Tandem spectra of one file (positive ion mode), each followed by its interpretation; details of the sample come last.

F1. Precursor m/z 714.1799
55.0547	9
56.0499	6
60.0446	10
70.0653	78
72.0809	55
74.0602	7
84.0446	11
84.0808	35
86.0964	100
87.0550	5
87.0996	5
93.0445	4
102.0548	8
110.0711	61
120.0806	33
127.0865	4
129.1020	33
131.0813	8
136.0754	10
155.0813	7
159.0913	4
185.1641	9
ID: Fragments with one fitting formula: 155.0813 C7H11N2O2+, 136.0754 C8H10NO+, 131.0813 C5H11N2O2+, 129.1020 C6H13N2O+, 120.0806 C8H10N+, 110.0711 C5H8N3+, 102.0548 C4H8NO2+, 86.0964 C5H12N+, 84.0808 C5H10N+, 84.0446 C4H6NO+, 74.0602 C3H8NO+, 72.0809 C4H10N+, 70.0653 C4H8N+, 60.0446 C2H6NO+, 56.0499 C3H6N+, 55.0547 C4H7+. tR 4.5 min.

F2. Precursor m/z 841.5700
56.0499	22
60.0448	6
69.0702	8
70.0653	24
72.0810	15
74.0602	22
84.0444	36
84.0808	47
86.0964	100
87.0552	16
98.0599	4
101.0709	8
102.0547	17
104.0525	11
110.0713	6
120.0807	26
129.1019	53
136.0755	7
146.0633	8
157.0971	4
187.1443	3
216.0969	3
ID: Fragments with one fitting formula: 136.0755 C8H10NO+, 129.1019 C6H13N2O+, 120.0807 C8H10N+, 110.0713 C5H8N3+, 102.0547 C4H8NO2+, 101.0709 C4H9N2O+, 87.0552 C3H7N2O+, 86.0964 C5H12N+, 84.0808 C5H10N+, 84.0444 C4H6NO+, 74.0602 C3H8NO+, 72.0810 C4H10N+, 70.0653 C4H8N+, 69.0702 C5H9+, 60.0448 C2H6NO+, 56.0499 C3H6N+. tR 4.2 min.

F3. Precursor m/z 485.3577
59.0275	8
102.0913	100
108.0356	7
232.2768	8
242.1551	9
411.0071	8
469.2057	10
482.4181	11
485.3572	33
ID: Best ion formula, uncertain: C26H49N2O6+. (p = 0.50). tR 1.7 min.
Structure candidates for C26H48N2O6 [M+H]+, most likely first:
- 16% CC1(C)CC(OC(=O)CCC(=O)OC2CC(C)(C)N(CCO)C(C)(C)C2)CC(C)(C)N1CCO
- 5% CC(O)N1C(C)(C)CC(OC(=O)CCC(=O)OC2CC(C)(C)N(C(C)O)C(C)(C)C2)CC1(C)C
- 79% none of these
Peak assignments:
- m/z 102.0913 C5H12NO+
- m/z 485.3572 C26H49N2O6+ precursor

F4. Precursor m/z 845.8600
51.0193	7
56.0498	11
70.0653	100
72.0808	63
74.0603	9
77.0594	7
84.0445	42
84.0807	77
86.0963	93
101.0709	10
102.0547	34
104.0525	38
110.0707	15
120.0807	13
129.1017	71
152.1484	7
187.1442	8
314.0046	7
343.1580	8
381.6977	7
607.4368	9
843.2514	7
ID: Fragments with one fitting formula: 120.0807 C8H10N+, 110.0707 C5H8N3+, 102.0547 C4H8NO2+, 101.0709 C4H9N2O+, 86.0963 C5H12N+, 84.0807 C5H10N+, 84.0445 C4H6NO+, 77.0594 C3H9O2+, 74.0603 C3H8NO+, 72.0808 C4H10N+, 70.0653 C4H8N+, 56.0498 C3H6N+. tR 4.2 min.

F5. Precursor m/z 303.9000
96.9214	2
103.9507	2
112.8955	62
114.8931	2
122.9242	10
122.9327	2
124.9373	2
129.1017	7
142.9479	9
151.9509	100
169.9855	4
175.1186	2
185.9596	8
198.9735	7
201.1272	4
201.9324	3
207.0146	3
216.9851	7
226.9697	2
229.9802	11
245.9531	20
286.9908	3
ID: Reads as inorganic or metal-containing ion. (p = 0.80). tR 0.2 min.

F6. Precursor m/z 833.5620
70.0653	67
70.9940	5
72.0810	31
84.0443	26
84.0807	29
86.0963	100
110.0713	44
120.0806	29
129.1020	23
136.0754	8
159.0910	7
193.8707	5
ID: Fragments with one fitting formula: 159.0910 C10H11N2+, 136.0754 C8H10NO+, 129.1020 C6H13N2O+, 120.0806 C8H10N+, 110.0713 C5H8N3+, 86.0963 C5H12N+, 84.0807 C5H10N+, 84.0443 C4H6NO+, 72.0810 C4H10N+, 70.0653 C4H8N+. tR 5.4 min.

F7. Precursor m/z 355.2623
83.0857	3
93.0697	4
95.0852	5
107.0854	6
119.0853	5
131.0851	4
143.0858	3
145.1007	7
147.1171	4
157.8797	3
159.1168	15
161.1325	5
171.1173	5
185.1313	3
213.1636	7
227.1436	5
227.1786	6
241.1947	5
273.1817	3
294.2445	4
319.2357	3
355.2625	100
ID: Likely formula C24H38O4 ([M+H-2H2O]+, ion C24H35O2+). Class: Steroids and steroid derivatives. (p = 0.84). tR 5.0 min.
Structure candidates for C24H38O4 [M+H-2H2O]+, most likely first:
- 30% Apocholic acid, CC(CCC(=O)O)C1CCC2=C3CCC4CC(O)CCC4(C)C3CC(O)C21C
- 5% 7alpha-hydroxy-3-oxo-5beta-cholan-24-oate, CC(CCC(=O)O)C1CCC2C3C(O)CC4CC(=O)CCC4(C)C3CCC12C
- 65% none of these
Peak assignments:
- m/z 83.0857 C6H11+
- m/z 93.0697 C7H9+
- m/z 95.0852 C7H11+
- m/z 107.0854 C8H11+
- m/z 119.0853 C9H11+
- m/z 131.0851 C10H11+
- m/z 143.0858 C11H11+
- m/z 145.1007 C11H13+
- m/z 147.1171 C11H15+
- m/z 159.1168 C12H15+
- m/z 161.1325 C12H17+
- m/z 171.1173 C13H15+
- m/z 185.1313 C14H17+
- m/z 213.1636 C16H21+
- m/z 227.1436 C16H19O+
- m/z 227.1786 C17H23+
- m/z 241.1947 C18H25+
- m/z 355.2625 C24H35O2+ precursor

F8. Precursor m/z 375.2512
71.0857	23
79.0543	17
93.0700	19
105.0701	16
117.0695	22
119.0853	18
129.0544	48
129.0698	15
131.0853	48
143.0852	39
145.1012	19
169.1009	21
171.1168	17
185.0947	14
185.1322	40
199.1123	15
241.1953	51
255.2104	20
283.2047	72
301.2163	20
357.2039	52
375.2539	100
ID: Best ion formula, uncertain: C23H35O4+. (p = 0.73). tR 4.9 min.
Peak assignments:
- m/z 71.0857 C5H11+
- m/z 79.0543 C6H7+
- m/z 93.0700 C7H9+
- m/z 105.0701 C8H9+
- m/z 117.0695 C9H9+
- m/z 119.0853 C9H11+
- m/z 129.0544 C6H9O3+
- m/z 129.0698 C10H9+
- m/z 131.0853 C10H11+
- m/z 143.0852 C11H11+
- m/z 145.1012 C11H13+
- m/z 169.1009 C13H13+
- m/z 171.1168 C13H15+
- m/z 185.1322 C14H17+
- m/z 199.1123 C14H15O+
- m/z 241.1953 C18H25+
- m/z 255.2104 C19H27+
- m/z 283.2047 C20H27O+ (loss of C3H8O3)
- m/z 301.2163 C20H29O2+ (loss of C3H6O2)
- m/z 375.2539 C23H35O4+ precursor

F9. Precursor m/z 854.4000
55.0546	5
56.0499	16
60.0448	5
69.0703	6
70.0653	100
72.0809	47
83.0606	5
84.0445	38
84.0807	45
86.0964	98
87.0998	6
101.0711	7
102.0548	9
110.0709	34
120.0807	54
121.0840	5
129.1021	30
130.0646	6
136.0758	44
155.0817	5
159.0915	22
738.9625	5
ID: Fragments with one fitting formula: 159.0915 C10H11N2+, 136.0758 C8H10NO+, 130.0646 C9H8N+, 129.1021 C6H13N2O+, 120.0807 C8H10N+, 110.0709 C5H8N3+, 102.0548 C4H8NO2+, 101.0711 C4H9N2O+, 86.0964 C5H12N+, 84.0807 C5H10N+, 84.0445 C4H6NO+, 72.0809 C4H10N+, 70.0653 C4H8N+, 69.0703 C5H9+, 56.0499 C3H6N+. tR 4.8 min.

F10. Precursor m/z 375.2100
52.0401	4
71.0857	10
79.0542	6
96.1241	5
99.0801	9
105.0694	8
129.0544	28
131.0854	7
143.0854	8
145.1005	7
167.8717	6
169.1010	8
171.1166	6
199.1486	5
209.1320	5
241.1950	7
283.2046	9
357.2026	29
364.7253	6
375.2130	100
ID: Fragments with one fitting formula: 171.1166 C13H15+, 169.1010 C13H13+, 145.1005 C11H13+, 143.0854 C11H11+, 131.0854 C10H11+, 129.0544 C6H9O3+, 105.0694 C8H9+, 99.0801 C6H11O+, 79.0542 C6H7+, 71.0857 C5H11+. tR 4.9 min.

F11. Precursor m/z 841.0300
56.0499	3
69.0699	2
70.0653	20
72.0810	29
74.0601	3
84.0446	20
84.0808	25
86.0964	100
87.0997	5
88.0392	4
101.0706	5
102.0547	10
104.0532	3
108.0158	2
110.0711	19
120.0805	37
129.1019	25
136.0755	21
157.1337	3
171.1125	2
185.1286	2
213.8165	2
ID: Fragments with one fitting formula: 136.0755 C8H10NO+, 129.1019 C6H13N2O+, 120.0805 C8H10N+, 110.0711 C5H8N3+, 102.0547 C4H8NO2+, 86.0964 C5H12N+, 84.0808 C5H10N+, 84.0446 C4H6NO+, 72.0810 C4H10N+, 70.0653 C4H8N+. tR 5.1 min.

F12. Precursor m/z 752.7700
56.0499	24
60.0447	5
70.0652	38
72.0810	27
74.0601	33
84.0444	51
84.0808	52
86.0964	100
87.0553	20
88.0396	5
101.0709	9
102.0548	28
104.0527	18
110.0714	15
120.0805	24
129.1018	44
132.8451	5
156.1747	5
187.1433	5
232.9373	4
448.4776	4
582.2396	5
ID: Fragments with one fitting formula: 129.1018 C6H13N2O+, 120.0805 C8H10N+, 102.0548 C4H8NO2+, 101.0709 C4H9N2O+, 88.0396 C3H6NO2+, 87.0553 C3H7N2O+, 86.0964 C5H12N+, 84.0808 C5H10N+, 84.0444 C4H6NO+, 74.0601 C3H8NO+, 72.0810 C4H10N+, 70.0652 C4H8N+, 60.0447 C2H6NO+, 56.0499 C3H6N+. tR 4.2 min.

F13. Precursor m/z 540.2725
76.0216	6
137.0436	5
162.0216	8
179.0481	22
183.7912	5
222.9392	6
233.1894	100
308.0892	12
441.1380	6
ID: Best ion formula, uncertain: C26H42N3O7S+. Class: Carboxylic acids and derivatives. (p = 0.78). tR 4.5 min.
Peak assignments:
- m/z 76.0216 C2H6NS+
- m/z 137.0436 C4H9O5+
- m/z 162.0216 C5H8NO3S+
- m/z 233.1894 C16H25O+
- m/z 308.0892 C15H16O7+•

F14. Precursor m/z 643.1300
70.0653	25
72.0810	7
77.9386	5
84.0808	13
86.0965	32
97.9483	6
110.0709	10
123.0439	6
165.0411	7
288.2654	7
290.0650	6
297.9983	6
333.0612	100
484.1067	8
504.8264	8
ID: Fragments with one fitting formula: 123.0439 C7H7O2+, 110.0709 C5H8N3+, 86.0965 C5H12N+, 84.0808 C5H10N+, 72.0810 C4H10N+, 70.0653 C4H8N+. tR 3.7 min.

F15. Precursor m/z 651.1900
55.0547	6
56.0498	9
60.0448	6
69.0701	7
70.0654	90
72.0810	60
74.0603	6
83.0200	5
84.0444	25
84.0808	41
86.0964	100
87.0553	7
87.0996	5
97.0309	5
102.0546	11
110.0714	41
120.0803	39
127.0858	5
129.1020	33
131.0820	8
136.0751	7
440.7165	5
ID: Fragments with one fitting formula: 129.1020 C6H13N2O+, 120.0803 C8H10N+, 102.0546 C4H8NO2+, 87.0553 C3H7N2O+, 86.0964 C5H12N+, 84.0808 C5H10N+, 84.0444 C4H6NO+, 74.0603 C3H8NO+, 72.0810 C4H10N+, 70.0654 C4H8N+, 69.0701 C5H9+, 60.0448 C2H6NO+, 56.0498 C3H6N+, 55.0547 C4H7+. tR 4.5 min.

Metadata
Sample origin: Mus musculus
Mass spectrometer: Q Exactive
Preparation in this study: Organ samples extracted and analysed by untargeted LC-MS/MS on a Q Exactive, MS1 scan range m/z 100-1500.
Sex: female
Study: ABX 3D Mouse Plates 22-28
